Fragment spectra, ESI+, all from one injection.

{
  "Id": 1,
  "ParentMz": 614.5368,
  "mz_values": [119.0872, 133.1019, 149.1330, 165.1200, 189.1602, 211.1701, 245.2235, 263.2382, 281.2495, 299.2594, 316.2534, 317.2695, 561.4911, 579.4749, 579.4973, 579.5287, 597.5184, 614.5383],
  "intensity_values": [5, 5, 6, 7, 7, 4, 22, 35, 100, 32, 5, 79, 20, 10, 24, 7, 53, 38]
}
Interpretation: Likely formula C36H68O6 ([M+NH4]+, ion C36H72NO6+). Estimated probability 0.89. Observed at 170 s.
Assigned peaks: 133.1019 = C10H13+; 149.1330 = C11H17+; 211.1701 = C13H23O2+; 263.2382 = C18H31O+; 281.2495 = C18H33O2+; 299.2594 = C18H35O3+; 317.2695 = C18H37O4+; 561.4911 = C36H65O4+; 579.4973 = C36H67O5+; 614.5383 = C36H72NO6+ (precursor)

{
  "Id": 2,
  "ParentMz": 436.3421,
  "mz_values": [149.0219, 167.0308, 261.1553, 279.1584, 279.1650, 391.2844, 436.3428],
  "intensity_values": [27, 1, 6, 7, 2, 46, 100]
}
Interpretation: Best ion formula, uncertain: C26H46NO4+. This spectrum alone may not be enough to confirm it. Estimated probability 0.66. Observed at 208 s.
Assigned peaks: 391.2844 = C24H39O4+; 436.3428 = C26H46NO4+ (precursor)

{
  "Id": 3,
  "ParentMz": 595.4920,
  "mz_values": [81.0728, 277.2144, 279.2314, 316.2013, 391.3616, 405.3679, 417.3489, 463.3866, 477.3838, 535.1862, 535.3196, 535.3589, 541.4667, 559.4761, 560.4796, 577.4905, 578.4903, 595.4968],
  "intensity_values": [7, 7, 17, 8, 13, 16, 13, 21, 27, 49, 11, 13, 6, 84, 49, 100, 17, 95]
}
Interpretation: Best ion formula, uncertain: C36H67O6+. Observed at 136 s.

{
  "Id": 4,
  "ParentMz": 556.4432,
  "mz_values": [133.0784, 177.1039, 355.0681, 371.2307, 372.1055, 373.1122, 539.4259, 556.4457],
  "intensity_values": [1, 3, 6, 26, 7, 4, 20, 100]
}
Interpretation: Ion formula C28H62NO9+; adduct and structure open. This scan alone may not settle the call. Observed at 168 s.

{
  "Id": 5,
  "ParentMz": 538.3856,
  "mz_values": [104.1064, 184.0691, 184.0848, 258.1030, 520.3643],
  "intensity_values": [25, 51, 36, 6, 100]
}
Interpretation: Ion formula C27H57NO7P+; adduct and structure open. Observed at 162 s.

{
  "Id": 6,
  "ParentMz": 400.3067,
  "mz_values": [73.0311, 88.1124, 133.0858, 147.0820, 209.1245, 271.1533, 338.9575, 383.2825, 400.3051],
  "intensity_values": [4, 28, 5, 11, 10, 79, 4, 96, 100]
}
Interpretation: Best ion formula, uncertain: C22H42NO5+. This scan alone may not settle the call. Observed at 178 s.

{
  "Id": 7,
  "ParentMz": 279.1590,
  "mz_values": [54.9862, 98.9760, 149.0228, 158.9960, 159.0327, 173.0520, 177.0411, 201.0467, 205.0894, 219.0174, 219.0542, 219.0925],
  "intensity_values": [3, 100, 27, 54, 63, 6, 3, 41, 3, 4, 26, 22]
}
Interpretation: Reads as calcium adduct ion (CaC10H27N2O4+). Estimated probability 0.73. Observed at 207 s.

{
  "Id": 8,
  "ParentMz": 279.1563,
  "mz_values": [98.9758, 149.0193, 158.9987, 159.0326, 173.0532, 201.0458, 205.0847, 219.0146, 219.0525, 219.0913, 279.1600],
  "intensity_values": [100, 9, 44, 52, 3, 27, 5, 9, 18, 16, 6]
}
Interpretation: Reads as calcium adduct ion (CaC10H27N2O4+). Estimated probability 0.73. Observed at 54 s.

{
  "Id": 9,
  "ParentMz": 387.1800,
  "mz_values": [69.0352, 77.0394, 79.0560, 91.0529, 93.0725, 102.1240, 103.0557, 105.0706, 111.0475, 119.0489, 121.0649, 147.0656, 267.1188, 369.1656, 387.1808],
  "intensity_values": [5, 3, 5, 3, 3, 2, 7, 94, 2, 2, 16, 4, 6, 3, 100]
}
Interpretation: Likely formula C22H26O6 ([M+H]+, ion C22H27O6+). Estimated probability 0.90. Observed at 36 s.
Chance of each structure for C22H26O6 [M+H]+: Cc1ccc(C2OC3COC(c4ccc(C)cc4)OC3C(C(O)CO)O2)cc1 0.51; Cc1ccc(C2OCC(C3OC(c4ccc(C)cc4)OC3C(O)CO)O2)cc1 0.05; Cc1ccc(C2OCC(C(O)C(O)C3COC(c4ccc(C)cc4)O3)O2)cc1 0.04; none of these 0.40
Assigned peaks: 105.0706 = C8H9+; 121.0649 = C8H9O+; 387.1808 = C22H27O6+ (precursor)

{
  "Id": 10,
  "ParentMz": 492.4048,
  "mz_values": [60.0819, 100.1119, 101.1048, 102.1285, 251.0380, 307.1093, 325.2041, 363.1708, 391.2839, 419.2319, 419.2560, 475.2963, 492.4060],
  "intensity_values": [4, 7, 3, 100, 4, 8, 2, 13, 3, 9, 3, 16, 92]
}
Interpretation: Best ion formula, uncertain: C30H54NO4+. This spectrum alone may not be enough to confirm it. Estimated probability 0.59. Observed at 206 s.

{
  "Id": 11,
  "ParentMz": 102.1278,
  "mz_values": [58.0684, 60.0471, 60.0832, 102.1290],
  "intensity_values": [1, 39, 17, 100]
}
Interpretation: Best ion formula, uncertain: C6H16N+. Observed at 61 s.

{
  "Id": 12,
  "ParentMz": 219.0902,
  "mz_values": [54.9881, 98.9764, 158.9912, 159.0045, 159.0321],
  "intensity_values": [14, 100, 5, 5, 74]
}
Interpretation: Likely metal adduct ion. Estimated probability 0.71. Observed at 54 s.

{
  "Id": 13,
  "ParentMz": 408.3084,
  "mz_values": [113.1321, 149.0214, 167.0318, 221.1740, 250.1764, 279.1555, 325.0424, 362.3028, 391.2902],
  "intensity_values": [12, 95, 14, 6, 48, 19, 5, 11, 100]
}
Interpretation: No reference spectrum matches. No confident formula. Mass differences fit CH2O2 to 362.3028. By mass alone: 113.1321 C8H17+. Observed at 185 s.

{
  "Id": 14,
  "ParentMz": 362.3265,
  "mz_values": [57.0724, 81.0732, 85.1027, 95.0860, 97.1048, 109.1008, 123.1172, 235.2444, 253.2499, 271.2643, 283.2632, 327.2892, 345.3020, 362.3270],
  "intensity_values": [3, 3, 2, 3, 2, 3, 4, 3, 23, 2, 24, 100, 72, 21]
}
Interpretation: Likely the lipid MG 17:0 (C20H40O4, [M+NH4]+). Estimated probability 0.82. Observed at 184 s.
Assigned peaks: 283.2632 = C18H35O2+; 327.2892 = C20H39O3+; 345.3020 = C20H41O4+; 362.3270 = C20H44NO4+ (precursor)

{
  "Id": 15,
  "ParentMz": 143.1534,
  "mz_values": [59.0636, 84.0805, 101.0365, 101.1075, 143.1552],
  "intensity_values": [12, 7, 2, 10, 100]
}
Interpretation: Likely formula C8H18N2 ([M+H]+, ion C8H19N2+). Estimated probability 0.86. Observed at 161 s.
Chance of each structure for C8H18N2 [M+H]+: N,N'-di(propan-2-yl)ethene-1,2-diamine, CC(C)NC=CNC(C)C 0.06; N,N'-di(propan-2-yl)ethanimidamide, CC(=NC(C)C)NC(C)C 0.06; none of these 0.88
Assigned peaks: 84.0805 = C5H10N+; 101.1075 = C5H13N2+; 143.1552 = C8H19N2+ (precursor)

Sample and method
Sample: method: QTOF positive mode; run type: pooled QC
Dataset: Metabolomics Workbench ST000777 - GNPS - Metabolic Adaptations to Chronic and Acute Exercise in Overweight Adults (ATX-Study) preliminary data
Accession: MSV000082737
